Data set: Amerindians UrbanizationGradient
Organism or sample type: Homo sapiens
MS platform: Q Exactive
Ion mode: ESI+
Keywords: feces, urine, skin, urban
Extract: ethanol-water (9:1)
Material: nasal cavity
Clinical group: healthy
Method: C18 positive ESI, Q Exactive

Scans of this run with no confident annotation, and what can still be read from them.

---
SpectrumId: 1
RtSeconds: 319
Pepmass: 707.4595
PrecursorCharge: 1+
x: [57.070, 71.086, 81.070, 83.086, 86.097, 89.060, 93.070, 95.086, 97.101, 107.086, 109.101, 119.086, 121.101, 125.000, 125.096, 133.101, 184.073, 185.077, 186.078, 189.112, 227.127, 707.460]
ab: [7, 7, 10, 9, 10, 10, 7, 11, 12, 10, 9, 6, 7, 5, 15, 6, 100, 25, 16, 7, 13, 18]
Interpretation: Low-mass fragments fit 133.101 C10H13+, 119.086 C9H11+, 109.101 C8H13+, 107.086 C8H11+, 97.101 C7H13+, 95.086 C7H11+, 93.070 C7H9+, 89.060 C4H9O2+, 86.097 C5H12N+, 83.086 C6H11+, 81.070 C6H9+, 71.086 C5H11+, 57.070 C4H9+. Formula: undetermined. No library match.

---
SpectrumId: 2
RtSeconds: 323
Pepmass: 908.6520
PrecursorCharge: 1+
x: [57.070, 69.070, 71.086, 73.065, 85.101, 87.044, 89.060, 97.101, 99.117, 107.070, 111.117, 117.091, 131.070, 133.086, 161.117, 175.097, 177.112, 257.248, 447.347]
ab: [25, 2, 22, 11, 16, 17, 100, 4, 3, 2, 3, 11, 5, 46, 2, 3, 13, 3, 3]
label: ["C4H9+", null, "C5H11+", "C4H9O+", "C6H13+", "C4H7O2+", "C4H9O2+", null, null, null, null, "C6H13O2+", "C6H11O3+", "C6H13O3+", null, null, "C8H17O4+", null, null]
Interpretation: Tentatively CCCCCCCCCCCCOCCOCCOCCOCCOCCOCCOCCOCCOCCOCCOCCOCCOCCOCCOCCOCCO or a related isomer (C44H90O17, [M+NH4]+). (p = 0.51).
Structure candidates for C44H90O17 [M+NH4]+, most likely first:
CCCCCCCCCCCCOCCOCCOCCOCCOCCOCCOCCOCCOCCOCCOCCOCCOCCOCCOCCOCCO 25%
not listed 75%

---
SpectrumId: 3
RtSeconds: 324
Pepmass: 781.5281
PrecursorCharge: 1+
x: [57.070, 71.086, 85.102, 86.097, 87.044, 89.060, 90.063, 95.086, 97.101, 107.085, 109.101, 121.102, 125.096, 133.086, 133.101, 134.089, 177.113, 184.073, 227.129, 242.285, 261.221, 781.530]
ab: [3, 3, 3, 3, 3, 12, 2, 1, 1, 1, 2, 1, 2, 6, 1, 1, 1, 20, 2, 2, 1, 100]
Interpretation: Low-mass fragments fit 133.101 C10H13+, 109.101 C8H13+, 97.101 C7H13+, 89.060 C4H9O2+, 87.044 C4H7O2+, 86.097 C5H12N+, 85.102 C6H13+, 71.086 C5H11+, 57.070 C4H9+. Commonly read as 89.060 (polyethylene glycol unit), though other structures fit. Formula: undetermined. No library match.

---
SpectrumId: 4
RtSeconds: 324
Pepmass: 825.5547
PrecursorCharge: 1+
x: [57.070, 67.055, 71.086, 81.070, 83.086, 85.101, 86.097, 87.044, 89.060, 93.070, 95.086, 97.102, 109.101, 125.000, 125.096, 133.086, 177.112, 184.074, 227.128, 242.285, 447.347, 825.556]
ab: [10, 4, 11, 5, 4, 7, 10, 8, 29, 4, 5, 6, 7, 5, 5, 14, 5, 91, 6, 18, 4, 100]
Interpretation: Low-mass fragments fit 109.101 C8H13+, 97.102 C7H13+, 95.086 C7H11+, 89.060 C4H9O2+, 87.044 C4H7O2+, 86.097 C5H12N+, 85.101 C6H13+, 81.070 C6H9+, 71.086 C5H11+, 57.070 C4H9+. Commonly read as 89.060 (polyethylene glycol unit), though other structures fit. Formula: undetermined. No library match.

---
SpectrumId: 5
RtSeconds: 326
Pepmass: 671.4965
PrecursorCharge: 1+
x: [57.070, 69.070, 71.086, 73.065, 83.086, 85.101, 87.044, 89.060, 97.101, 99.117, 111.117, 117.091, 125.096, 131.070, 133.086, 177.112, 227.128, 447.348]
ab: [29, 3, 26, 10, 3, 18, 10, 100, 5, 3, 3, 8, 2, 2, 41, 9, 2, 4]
label: ["C4H9+", null, "C5H11+", "C4H9O+", null, "C6H13+", "C4H7O2+", "C4H9O2+", "C7H13+", null, null, "C6H13O2+", null, null, "C6H13O3+", "C8H17O4+", null, null]
Interpretation: Tentatively CCCCCCCCCCCCOCCOCCOCCOCCOCCOCCOCCOCCOCCOCCOCCO or a related isomer (C34H70O12, [M+H]+). (p = 0.52).
Structure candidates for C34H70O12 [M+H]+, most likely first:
CCCCCCCCCCCCOCCOCCOCCOCCOCCOCCOCCOCCOCCOCCOCCO 52%
not listed 48%

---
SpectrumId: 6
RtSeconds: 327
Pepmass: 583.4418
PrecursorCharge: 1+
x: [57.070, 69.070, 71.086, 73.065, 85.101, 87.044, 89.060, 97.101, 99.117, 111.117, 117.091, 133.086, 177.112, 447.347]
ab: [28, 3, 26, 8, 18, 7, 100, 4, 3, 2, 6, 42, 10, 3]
label: ["C4H9+", null, "C5H11+", "C4H9O+", "C6H13+", "C4H7O2+", "C4H9O2+", null, null, null, "C6H13O2+", "C6H13O3+", "C8H17O4+", null]
Interpretation: Likely Polidocanol, CCCCCCCCCCCCOCCOCCOCCOCCOCCOCCOCCOCCOCCO or a close isomer (C30H62O10, [M+H]+). (p = 0.87).
Structure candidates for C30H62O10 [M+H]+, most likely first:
Polidocanol, CCCCCCCCCCCCOCCOCCOCCOCCOCCOCCOCCOCCOCCO 87%
not listed 13%

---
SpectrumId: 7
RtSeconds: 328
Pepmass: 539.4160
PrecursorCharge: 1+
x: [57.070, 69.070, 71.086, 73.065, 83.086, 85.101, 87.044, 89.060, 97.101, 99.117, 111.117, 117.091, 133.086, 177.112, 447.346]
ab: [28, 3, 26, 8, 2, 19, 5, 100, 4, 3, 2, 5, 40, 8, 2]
label: ["C4H9+", null, "C5H11+", "C4H9O+", null, "C6H13+", "C4H7O2+", "C4H9O2+", "C7H13+", null, null, "C6H13O2+", "C6H13O3+", "C8H17O4+", null]
Interpretation: Likely Octaethylene glycol monododecyl ether, CCCCCCCCCCCCOCCOCCOCCOCCOCCOCCOCCOCCO or a close isomer (C28H58O9, [M+H]+). (p = 0.72).
Structure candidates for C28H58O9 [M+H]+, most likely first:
Octaethylene glycol monododecyl ether, CCCCCCCCCCCCOCCOCCOCCOCCOCCOCCOCCOCCO 72%
not listed 28%

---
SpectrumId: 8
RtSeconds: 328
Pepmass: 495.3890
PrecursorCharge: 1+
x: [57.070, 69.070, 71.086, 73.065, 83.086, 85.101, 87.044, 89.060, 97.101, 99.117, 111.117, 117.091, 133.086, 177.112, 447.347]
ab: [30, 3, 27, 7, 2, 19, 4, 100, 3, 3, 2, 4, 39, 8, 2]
label: ["C4H9+", null, "C5H11+", "C4H9O+", null, "C6H13+", "C4H7O2+", "C4H9O2+", null, null, null, null, "C6H13O3+", "C8H17O4+", null]
Interpretation: Tentatively Dodecylheptaglycol, CCCCCCCCCCCCOCCOCCOCCOCCOCCOCCOCCO or a related isomer (C26H54O8, [M+H]+). (p = 0.51).
Structure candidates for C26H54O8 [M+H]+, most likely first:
Dodecylheptaglycol, CCCCCCCCCCCCOCCOCCOCCOCCOCCOCCOCCO 51%
not listed 49%

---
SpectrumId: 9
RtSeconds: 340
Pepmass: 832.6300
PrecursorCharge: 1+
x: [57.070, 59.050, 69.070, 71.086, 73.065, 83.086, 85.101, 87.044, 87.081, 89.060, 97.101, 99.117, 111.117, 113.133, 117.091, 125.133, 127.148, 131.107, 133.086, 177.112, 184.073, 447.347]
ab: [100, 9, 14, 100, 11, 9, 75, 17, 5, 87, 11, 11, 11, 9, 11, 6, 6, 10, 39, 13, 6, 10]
label: ["C4H9+", "C3H7O+", "C5H9+", "C5H11+", "C4H9O+", "C6H11+", "C6H13+", "C4H7O2+", "C5H11O+", "C4H9O2+", "C7H13+", "C7H15+", "C8H15+", "C8H17+", "C6H13O2+", "C9H17+", "C9H19+", "C7H15O2+", "C6H13O3+", "C8H17O4+", null, "C28H47O4+"]
Interpretation: Tentatively CCCCCCCCCCCCCCCCOCCOCCOCCOCCOCCOCCOCCOCCOCCOCCOCCOCCOCCO or a related isomer (C42H86O14, [M+NH4]+). (p = 0.51)

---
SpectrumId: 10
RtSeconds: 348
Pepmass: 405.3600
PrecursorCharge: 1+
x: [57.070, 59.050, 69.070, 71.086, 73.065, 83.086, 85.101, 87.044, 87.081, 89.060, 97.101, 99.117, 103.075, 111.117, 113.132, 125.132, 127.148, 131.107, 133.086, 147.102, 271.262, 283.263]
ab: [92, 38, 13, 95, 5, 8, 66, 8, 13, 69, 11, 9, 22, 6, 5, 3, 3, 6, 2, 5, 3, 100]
label: ["C4H9+", "C3H7O+", "C5H9+", "C5H11+", "C4H9O+", "C6H11+", "C6H13+", "C4H7O2+", "C5H11O+", null, "C7H13+", "C7H15+", "C5H11O2+", "C8H15+", "C8H17+", null, null, "C7H15O2+", null, "C7H15O3+", null, null]
Interpretation: C23H49O5+; most likely C23H48O5 as [M+H]+. No structure assigned. (p = 0.80)

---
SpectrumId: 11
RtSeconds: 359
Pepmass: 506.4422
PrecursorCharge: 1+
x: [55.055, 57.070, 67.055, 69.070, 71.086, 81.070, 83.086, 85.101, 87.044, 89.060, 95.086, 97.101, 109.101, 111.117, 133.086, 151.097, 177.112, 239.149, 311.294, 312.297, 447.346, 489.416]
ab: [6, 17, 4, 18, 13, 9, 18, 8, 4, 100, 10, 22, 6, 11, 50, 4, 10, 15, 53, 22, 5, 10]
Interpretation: Formula candidates: C28H60NO6+ (83% of fragment height). The first would be C28H56O6 as [M+NH4]+. Assuming C28H60NO6+: main product ions: 489.416 C28H57O6+, 239.149 C10H23O6+, 151.097 C6H15O4+, 111.117 C8H15+, 109.101 C8H13+, 97.101 C7H13+, 95.086 C7H11+, 87.044 C4H7O2+, 85.101 C6H13+, 83.086 C6H11+, 81.070 C6H9+, 71.086 C5H11+, 69.070 C5H9+, 67.055 C5H7+, 57.070 C4H9+, 55.055 C4H7+. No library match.

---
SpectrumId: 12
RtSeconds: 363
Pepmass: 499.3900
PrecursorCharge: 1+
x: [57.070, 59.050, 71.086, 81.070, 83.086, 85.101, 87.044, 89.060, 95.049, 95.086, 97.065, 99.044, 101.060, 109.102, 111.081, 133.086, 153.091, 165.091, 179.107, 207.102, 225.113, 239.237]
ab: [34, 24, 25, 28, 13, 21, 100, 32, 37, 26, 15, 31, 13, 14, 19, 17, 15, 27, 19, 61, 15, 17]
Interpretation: Low-mass fragments fit 109.102 C8H13+, 95.086 C7H11+, 89.060 C4H9O2+, 87.044 C4H7O2+, 85.101 C6H13+, 83.086 C6H11+, 81.070 C6H9+, 71.086 C5H11+, 59.050 C3H7O+, 57.070 C4H9+. Commonly read as 89.060 (polyethylene glycol unit), though other structures fit. Formula: undetermined. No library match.

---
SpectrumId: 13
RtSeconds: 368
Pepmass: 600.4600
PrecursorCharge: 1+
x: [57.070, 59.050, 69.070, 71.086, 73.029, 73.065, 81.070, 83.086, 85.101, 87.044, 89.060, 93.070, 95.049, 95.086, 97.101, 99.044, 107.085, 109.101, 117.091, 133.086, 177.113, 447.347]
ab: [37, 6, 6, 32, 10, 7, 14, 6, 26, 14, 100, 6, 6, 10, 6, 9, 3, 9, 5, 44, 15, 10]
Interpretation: Low-mass fragments fit 109.101 C8H13+, 97.101 C7H13+, 95.086 C7H11+, 93.070 C7H9+, 89.060 C4H9O2+, 87.044 C4H7O2+, 85.101 C6H13+, 83.086 C6H11+, 81.070 C6H9+, 73.029 C3H5O2+, 71.086 C5H11+, 69.070 C5H9+, 59.050 C3H7O+, 57.070 C4H9+. Commonly read as 89.060 (polyethylene glycol unit), though other structures fit. Formula: undetermined. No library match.

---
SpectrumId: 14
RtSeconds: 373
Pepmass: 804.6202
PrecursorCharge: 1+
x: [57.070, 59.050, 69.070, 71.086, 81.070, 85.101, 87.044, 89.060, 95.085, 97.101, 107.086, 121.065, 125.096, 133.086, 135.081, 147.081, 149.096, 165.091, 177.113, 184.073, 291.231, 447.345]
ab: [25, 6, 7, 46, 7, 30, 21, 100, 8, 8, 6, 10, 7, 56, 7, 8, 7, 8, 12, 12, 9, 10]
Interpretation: Low-mass fragments fit 107.086 C8H11+, 97.101 C7H13+, 95.085 C7H11+, 89.060 C4H9O2+, 87.044 C4H7O2+, 85.101 C6H13+, 81.070 C6H9+, 71.086 C5H11+, 69.070 C5H9+, 59.050 C3H7O+, 57.070 C4H9+. Commonly read as 89.060 (polyethylene glycol unit), though other structures fit. Formula: undetermined. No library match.

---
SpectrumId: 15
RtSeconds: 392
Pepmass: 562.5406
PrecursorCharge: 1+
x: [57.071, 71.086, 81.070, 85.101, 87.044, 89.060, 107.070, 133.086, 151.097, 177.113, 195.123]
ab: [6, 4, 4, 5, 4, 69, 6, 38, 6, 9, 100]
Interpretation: Low-mass fragments fit 107.070 C4H11O3+, 89.060 C4H9O2+, 85.101 C6H13+, 57.071 C4H9+. Commonly read as 89.060 (polyethylene glycol unit), though other structures fit. Formula: undetermined. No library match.

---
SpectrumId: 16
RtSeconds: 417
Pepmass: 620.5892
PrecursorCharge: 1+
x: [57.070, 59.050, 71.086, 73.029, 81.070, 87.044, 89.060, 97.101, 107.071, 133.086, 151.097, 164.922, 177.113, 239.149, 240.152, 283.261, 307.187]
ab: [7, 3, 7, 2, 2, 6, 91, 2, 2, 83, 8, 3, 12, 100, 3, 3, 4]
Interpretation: Low-mass fragments fit 89.060 C4H9O2+, 87.044 C4H7O2+, 71.086 C5H11+, 57.070 C4H9+. Commonly read as 89.060 (polyethylene glycol unit), though other structures fit. Formula: undetermined. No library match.

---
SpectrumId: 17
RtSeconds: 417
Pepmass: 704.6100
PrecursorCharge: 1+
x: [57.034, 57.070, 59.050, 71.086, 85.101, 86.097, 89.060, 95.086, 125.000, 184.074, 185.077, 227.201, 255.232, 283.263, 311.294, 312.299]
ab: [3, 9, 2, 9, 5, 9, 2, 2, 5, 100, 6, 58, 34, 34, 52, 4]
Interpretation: Low-mass fragments fit 86.097 C5H12N+, 85.101 C6H13+, 71.086 C5H11+, 57.070 C4H9+. Formula: undetermined. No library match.

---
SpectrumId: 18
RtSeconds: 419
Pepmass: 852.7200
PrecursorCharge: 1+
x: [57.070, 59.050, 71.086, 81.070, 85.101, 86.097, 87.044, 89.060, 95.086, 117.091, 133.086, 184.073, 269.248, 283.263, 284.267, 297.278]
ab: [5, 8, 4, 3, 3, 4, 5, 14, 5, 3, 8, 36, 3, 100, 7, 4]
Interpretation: Low-mass fragments fit 89.060 C4H9O2+, 87.044 C4H7O2+, 59.050 C3H7O+. Formula: undetermined. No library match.

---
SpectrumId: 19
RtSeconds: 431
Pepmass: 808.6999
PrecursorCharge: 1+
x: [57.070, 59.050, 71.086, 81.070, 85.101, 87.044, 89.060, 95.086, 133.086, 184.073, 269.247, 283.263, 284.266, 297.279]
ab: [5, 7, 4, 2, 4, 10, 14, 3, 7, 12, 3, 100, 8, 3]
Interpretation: Low-mass fragments fit 89.060 C4H9O2+, 87.044 C4H7O2+, 59.050 C3H7O+, 57.070 C4H9+. Formula: undetermined. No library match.

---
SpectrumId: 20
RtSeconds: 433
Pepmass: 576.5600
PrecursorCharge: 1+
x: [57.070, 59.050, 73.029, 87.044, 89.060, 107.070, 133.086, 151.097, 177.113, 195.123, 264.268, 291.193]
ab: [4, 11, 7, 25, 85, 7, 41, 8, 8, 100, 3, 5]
label: ["C4H9+", "C3H7O+", "C3H5O2+", "C4H7O2+", null, "C4H11O3+", null, "C6H15O4+", null, "C8H19O5+", null, null]
Interpretation: Tentative composition C34H74NO5+. (p = 0.58).
Structure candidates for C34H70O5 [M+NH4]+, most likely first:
CCCCCCCCCCCCCCCCCCCCCCCCCCOCCOCCOCCOCCO (in silico) 19%
not listed 81%

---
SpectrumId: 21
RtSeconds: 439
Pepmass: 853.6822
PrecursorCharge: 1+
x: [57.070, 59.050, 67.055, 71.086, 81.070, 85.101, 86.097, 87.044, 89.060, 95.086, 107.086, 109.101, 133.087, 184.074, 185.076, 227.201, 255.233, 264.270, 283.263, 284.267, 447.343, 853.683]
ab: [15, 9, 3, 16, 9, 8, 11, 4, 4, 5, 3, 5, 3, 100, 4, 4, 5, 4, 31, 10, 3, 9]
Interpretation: Low-mass fragments fit 86.097 C5H12N+, 85.101 C6H13+, 81.070 C6H9+, 71.086 C5H11+, 59.050 C3H7O+, 57.070 C4H9+. Formula: undetermined. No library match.

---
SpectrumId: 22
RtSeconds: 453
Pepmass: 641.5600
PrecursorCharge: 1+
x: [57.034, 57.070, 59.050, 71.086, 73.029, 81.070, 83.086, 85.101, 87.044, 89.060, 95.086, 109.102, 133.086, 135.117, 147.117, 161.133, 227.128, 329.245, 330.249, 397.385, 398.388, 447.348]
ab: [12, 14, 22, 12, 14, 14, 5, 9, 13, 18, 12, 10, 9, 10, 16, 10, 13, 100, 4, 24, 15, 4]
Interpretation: Low-mass fragments fit 161.133 C12H17+, 147.117 C11H15+, 135.117 C10H15+, 109.102 C8H13+, 95.086 C7H11+, 89.060 C4H9O2+, 87.044 C4H7O2+, 85.101 C6H13+, 83.086 C6H11+, 81.070 C6H9+, 73.029 C3H5O2+, 71.086 C5H11+, 59.050 C3H7O+, 57.070 C4H9+, 57.034 C3H5O+. Commonly read as 89.060 (polyethylene glycol unit), though other structures fit. Formula: undetermined. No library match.

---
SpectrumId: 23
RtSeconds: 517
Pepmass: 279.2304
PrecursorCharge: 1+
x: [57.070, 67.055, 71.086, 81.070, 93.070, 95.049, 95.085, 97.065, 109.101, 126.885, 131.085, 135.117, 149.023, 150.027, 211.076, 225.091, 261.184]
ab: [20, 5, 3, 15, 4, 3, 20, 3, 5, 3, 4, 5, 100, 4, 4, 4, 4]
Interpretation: Tentative composition C18H31O2+. Some main peaks are unassigned, so the spectrum may be mixed.
